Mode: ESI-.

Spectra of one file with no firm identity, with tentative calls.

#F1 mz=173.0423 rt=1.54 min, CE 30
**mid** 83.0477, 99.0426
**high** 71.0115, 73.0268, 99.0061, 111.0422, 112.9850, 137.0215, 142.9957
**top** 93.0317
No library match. Formula: undetermined. Mass differences fit 2 H2O to 137.0215, C2H2O3 to 99.0426.

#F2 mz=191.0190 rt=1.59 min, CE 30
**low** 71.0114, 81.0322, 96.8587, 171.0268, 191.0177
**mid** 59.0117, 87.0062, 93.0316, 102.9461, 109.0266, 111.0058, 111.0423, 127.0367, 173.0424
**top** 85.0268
Ion formula probably C6H7O7-. The call may need more than this one scan.

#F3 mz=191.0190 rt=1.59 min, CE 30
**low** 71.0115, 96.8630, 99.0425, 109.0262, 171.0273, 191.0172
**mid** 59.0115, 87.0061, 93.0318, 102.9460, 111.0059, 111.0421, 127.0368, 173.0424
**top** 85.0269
Ion formula probably C6H7O7-. The call may need more than this one scan.

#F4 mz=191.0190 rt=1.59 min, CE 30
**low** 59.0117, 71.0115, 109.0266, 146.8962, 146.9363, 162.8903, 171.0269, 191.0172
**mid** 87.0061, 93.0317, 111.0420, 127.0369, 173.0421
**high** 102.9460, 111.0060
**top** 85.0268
Ion formula probably C6H7O7-. The call may need more than this one scan.

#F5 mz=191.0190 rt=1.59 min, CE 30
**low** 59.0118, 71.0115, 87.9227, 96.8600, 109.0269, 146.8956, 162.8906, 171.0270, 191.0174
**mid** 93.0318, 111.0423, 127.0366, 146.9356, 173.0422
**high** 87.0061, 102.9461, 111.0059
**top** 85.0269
Ion formula probably C6H7O7-. The call may need more than this one scan.

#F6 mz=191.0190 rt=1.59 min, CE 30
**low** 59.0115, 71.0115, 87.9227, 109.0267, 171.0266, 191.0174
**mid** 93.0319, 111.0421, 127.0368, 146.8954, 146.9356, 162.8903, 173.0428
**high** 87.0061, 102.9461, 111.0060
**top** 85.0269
Ion formula probably C6H7O7-. The call may need more than this one scan.

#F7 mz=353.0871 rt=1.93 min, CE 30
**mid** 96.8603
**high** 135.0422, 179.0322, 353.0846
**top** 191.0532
Likely Chlorogenic Acid, O=C(C=Cc1ccc(O)c(O)c1)OC1CC(O)(C(=O)O)CC(O)C1O (C16H18O9, [M-H]-).
Possible structures for C16H18O9 [M-H]- (probability): Chlorogenic Acid, O=C(C=Cc1ccc(O)c(O)c1)OC1CC(O)(C(=O)O)CC(O)C1O: 0.85; Cryptochlorogenic acid, O=C(C=Cc1ccc(O)c(O)c1)OC1C(O)CC(O)(C(=O)O)CC1O: 0.04; something else: 0.11
Peaks: m/z 353.0846 C16H17O9- (precursor); m/z 191.0532 C7H11O6- quinate; m/z 179.0322 C9H7O4- caffeate

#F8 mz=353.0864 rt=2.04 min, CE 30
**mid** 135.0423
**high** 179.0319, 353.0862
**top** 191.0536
Likely Chlorogenic Acid, O=C(C=Cc1ccc(O)c(O)c1)OC1CC(O)(C(=O)O)CC(O)C1O (C16H18O9, [M-H]-). Likely class: Cinnamic acids and derivatives.
Possible structures for C16H18O9 [M-H]- (probability): Chlorogenic Acid, O=C(C=Cc1ccc(O)c(O)c1)OC1CC(O)(C(=O)O)CC(O)C1O: 0.85; Cryptochlorogenic acid, O=C(C=Cc1ccc(O)c(O)c1)OC1C(O)CC(O)(C(=O)O)CC1O: 0.04; something else: 0.11
Peaks: m/z 353.0862 C16H17O9- (precursor); m/z 191.0536 C7H11O6- quinate; m/z 179.0319 C9H7O4- caffeate

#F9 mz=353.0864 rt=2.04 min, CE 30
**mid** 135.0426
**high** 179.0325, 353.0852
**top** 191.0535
Likely Chlorogenic Acid, O=C(C=Cc1ccc(O)c(O)c1)OC1CC(O)(C(=O)O)CC(O)C1O (C16H18O9, [M-H]-). Likely class: Cinnamic acids and derivatives.
Possible structures for C16H18O9 [M-H]- (probability): Chlorogenic Acid, O=C(C=Cc1ccc(O)c(O)c1)OC1CC(O)(C(=O)O)CC(O)C1O: 0.85; Cryptochlorogenic acid, O=C(C=Cc1ccc(O)c(O)c1)OC1C(O)CC(O)(C(=O)O)CC1O: 0.04; something else: 0.11
Peaks: m/z 353.0852 C16H17O9- (precursor); m/z 191.0535 C7H11O6- quinate; m/z 179.0325 C9H7O4- caffeate

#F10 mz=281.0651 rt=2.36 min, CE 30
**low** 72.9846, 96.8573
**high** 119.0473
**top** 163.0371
Ion formula probably C13H13O7-. This scan alone may not settle the call. Some main peaks are unassigned, so the spectrum may be mixed.

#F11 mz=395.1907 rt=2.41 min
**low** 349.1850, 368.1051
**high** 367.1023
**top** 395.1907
Ion formula probably C17H31O10-. This scan alone may not settle the call.

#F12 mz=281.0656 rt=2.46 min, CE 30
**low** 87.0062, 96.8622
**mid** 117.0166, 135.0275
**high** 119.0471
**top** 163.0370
Ion formula probably C13H13O7-. This scan alone may not settle the call. Some main peaks are unassigned, so the spectrum may be mixed.

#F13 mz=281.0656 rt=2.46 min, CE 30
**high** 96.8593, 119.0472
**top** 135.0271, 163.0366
Ion formula probably C13H13O7-. This scan alone may not settle the call. Some main peaks are unassigned, so the spectrum may be mixed.

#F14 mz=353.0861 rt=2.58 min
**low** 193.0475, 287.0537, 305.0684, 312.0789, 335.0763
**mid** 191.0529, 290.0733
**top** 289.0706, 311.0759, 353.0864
Ion formula probably C16H17O9-.
Peaks: m/z 353.0864 C16H17O9- (precursor); m/z 311.0759 C14H15O8-; m/z 289.0706 C15H13O6-; m/z 193.0475 C10H9O4-; m/z 191.0529 C7H11O6-

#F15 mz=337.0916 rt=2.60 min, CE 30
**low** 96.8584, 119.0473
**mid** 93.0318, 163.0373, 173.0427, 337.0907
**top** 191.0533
[M-H]- of C16H18O8; best candidate, uncertain: O=C(C=Cc1ccc(O)cc1)OC1CC(O)(C(=O)O)CC(O)C1O. Likely class: Organooxygen compounds.
Possible structures for C16H18O8 [M-H]- (probability): O=C(C=Cc1ccc(O)cc1)OC1CC(O)(C(=O)O)CC(O)C1O: 0.59; O=C(C=Cc1ccc(O)cc1)OC1(C(=O)O)CC(O)C(O)C(O)C1: 0.08; 4-P-Coumaroylquinic acid, O=C(C=Cc1ccc(O)cc1)OC1C(O)CC(O)(C(=O)O)CC1O: 0.03; something else: 0.30
Peaks: m/z 337.0907 C16H17O8- (precursor); m/z 191.0533 C7H11O6-; m/z 173.0427 C7H9O5-; m/z 163.0373 C9H7O3-

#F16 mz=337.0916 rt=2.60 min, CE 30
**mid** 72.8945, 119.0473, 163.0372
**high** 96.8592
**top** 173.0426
Likely 4-P-Coumaroylquinic acid, O=C(C=Cc1ccc(O)cc1)OC1C(O)CC(O)(C(=O)O)CC1O or a close isomer (C16H18O8, [M-H]-).
Possible structures for C16H18O8 [M-H]- (probability): 4-P-Coumaroylquinic acid, O=C(C=Cc1ccc(O)cc1)OC1C(O)CC(O)(C(=O)O)CC1O: 0.46; O=C(C=Cc1ccc(O)cc1)OC1CC(O)(C(=O)O)CC(O)C1O: 0.17; O=C(C=Cc1ccc(O)cc1)OC(=O)C1(O)CC(O)C(O)C(O)C1: 0.05; O=C(O)C=Cc1ccc(OC2CC(O)(C(=O)O)CC(O)C2O)cc1: 0.04; something else: 0.28
Peaks: m/z 173.0426 C7H9O5-; m/z 163.0372 C9H7O3-

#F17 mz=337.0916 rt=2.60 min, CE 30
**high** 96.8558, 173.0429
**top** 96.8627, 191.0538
Ion formula probably C16H17O8-. Some main peaks are unassigned, so the spectrum may be mixed.

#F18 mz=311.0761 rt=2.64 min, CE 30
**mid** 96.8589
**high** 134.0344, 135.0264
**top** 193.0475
Ion formula probably C14H15O8-. This scan alone may not settle the call. Some main peaks are unassigned, so the spectrum may be mixed.

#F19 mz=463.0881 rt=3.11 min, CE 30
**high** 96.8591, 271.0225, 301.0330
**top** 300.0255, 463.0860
Likely Hyperoside, O=c1c(OC2OC(CO)C(O)C(O)C2O)c(-c2ccc(O)c(O)c2)oc2cc(O)cc(O)c12 or a close isomer (C21H20O12, [M-H]-).
Possible structures for C21H20O12 [M-H]- (probability): Hyperoside, O=c1c(OC2OC(CO)C(O)C(O)C2O)c(-c2ccc(O)c(O)c2)oc2cc(O)cc(O)c12: 0.13; Isoquercitroside, O=c1c(OC2OC(C(O)CO)C(O)C2O)c(-c2ccc(O)c(O)c2)oc2cc(O)cc(O)c12: 0.05; something else: 0.82
Peaks: m/z 463.0860 C21H19O12- (precursor); m/z 301.0330 C15H9O7-; m/z 300.0255 C15H8O7-•

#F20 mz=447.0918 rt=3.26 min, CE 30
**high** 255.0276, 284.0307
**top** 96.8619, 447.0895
Ion formula C21H19O11-; adduct and structure open. Likely class: Flavonoids.
Peaks: m/z 447.0895 C21H19O11- (precursor); m/z 284.0307 C15H8O6-•
